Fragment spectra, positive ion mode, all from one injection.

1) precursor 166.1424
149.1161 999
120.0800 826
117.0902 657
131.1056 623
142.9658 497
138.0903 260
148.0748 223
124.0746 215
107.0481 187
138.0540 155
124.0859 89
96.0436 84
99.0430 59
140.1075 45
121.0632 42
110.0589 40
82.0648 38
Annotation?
C7H20NO3+; most likely C7H16O3 as [M+NH4]+. No structure assigned. RT = 91 s

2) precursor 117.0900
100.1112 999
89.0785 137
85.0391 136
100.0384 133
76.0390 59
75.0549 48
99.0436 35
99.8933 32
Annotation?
Tentative composition C6H13O2+. A better scan would help confirm this. Some main peaks are unassigned, so the spectrum may be mixed. RT = 92 s

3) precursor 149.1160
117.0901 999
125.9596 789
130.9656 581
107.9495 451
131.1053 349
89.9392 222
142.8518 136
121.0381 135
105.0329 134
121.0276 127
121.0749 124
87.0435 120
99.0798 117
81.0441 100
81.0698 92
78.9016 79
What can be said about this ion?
C7H17O3+; most likely C7H16O3 as [M+H]+. No structure assigned. RT = 92 s

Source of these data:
Sample origin: Homo sapiens
Acquired on: Q Exactive
This injection: method: C18 reverse phase, ESI positive, Q Exactive; extract: methanol-water (1:1); material: tooth powder; clinical group: no disease reported
Dataset: phase2 1000 teeth
